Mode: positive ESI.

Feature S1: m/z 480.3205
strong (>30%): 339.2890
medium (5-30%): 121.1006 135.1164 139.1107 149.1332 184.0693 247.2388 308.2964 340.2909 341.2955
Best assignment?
Tentative composition C23H46NO9+. This spectrum alone may not be enough to confirm it. Estimated probability 0.57. Eluted at 32.9 min.
Peak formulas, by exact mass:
  m/z 121.1006 C9H13+
  m/z 135.1164 C10H15+
  m/z 139.1107 C9H15O+
  m/z 149.1332 C11H17+
  m/z 247.2388 C18H31+
  m/z 308.2964 C20H38NO+
  m/z 339.2890 C21H39O3+

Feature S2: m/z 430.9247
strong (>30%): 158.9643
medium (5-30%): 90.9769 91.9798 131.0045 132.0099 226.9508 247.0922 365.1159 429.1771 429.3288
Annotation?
Reads as inorganic or metal-containing ion. Estimated probability 0.80. Eluted at 41.9 min.

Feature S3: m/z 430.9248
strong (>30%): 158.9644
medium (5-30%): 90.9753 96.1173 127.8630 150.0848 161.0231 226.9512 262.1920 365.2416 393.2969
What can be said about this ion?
Reads as inorganic or metal-containing ion. Estimated probability 0.80. Eluted at 43.8 min.

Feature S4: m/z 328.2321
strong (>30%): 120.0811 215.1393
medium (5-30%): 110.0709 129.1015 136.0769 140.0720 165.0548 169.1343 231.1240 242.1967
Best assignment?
Tentative composition C14H34NO7+. This spectrum alone may not be enough to confirm it. Eluted at 15.5 min.

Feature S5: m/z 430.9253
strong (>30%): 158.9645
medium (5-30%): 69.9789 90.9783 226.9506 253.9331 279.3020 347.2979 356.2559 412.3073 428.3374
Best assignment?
Reads as inorganic or metal-containing ion. Estimated probability 0.80. Eluted at 42.6 min.

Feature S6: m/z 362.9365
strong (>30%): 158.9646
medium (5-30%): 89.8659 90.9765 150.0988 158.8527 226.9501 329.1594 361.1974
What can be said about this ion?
Reads as inorganic or metal-containing ion. Estimated probability 0.80. Eluted at 50.3 min.

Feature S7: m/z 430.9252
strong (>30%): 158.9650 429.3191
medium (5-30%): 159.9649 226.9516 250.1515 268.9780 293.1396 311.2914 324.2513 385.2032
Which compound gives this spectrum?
Reads as inorganic or metal-containing ion. Estimated probability 0.80. Eluted at 38.6 min.

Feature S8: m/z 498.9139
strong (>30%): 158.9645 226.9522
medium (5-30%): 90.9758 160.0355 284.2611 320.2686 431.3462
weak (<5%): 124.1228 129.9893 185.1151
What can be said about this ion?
Reads as inorganic or metal-containing ion. Estimated probability 0.80. Eluted at 43.5 min.

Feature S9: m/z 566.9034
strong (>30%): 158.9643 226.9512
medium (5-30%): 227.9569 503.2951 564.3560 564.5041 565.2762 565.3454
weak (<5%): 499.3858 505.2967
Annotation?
Reads as inorganic or metal-containing ion. Estimated probability 0.80. Eluted at 49.2 min.

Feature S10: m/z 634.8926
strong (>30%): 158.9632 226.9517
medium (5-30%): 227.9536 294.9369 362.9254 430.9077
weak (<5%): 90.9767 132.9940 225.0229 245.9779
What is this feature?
Reads as inorganic or metal-containing ion. Estimated probability 0.80. Eluted at 42.7 min.

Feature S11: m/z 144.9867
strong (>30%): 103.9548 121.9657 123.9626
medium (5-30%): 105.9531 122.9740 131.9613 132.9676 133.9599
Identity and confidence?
Reads as inorganic or metal-containing ion. Estimated probability 0.80. Eluted at 48.9 min.

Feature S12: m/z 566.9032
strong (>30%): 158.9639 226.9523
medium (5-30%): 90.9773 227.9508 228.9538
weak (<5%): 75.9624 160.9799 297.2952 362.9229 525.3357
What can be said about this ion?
Reads as inorganic or metal-containing ion. Estimated probability 0.80. Eluted at 44.9 min.

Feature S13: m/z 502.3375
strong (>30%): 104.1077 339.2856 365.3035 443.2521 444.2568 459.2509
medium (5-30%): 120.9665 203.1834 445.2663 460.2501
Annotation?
Tentative composition C26H48NO8+. Eluted at 33.7 min.

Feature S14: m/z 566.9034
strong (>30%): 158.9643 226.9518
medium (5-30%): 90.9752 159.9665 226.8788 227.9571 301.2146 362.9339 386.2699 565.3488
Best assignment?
Reads as inorganic or metal-containing ion. Estimated probability 0.80. Eluted at 43.7 min.

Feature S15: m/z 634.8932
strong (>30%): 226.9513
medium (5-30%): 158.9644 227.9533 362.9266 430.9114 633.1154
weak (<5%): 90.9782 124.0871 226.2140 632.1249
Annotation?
Reads as inorganic or metal-containing ion. Estimated probability 0.80. Eluted at 48.8 min.

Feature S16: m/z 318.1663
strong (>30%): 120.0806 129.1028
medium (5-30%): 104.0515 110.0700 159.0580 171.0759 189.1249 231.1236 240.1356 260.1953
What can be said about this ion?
Tentative composition C13H24N3O6+. This spectrum alone may not be enough to confirm it. Estimated probability 0.54. Eluted at 14.8 min.
Peak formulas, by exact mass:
  m/z 110.0700 C5H8N3+
  m/z 129.1028 C6H13N2O+
  m/z 171.0759 C7H11N2O3+
  m/z 231.1236 C11H19O5+ (loss of C2H5N3O)
  m/z 240.1356 C11H18N3O3+ (loss of C2H6O3)

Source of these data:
Organism or sample type: Homo sapiens
Mass spectrometer: maXis
Sample metadata: material: sputum; clinical group: cystic fibrosis; method: maXis instrument, HPLC
Study: CF sputum HPLC CF v non-CF maxis
MassIVE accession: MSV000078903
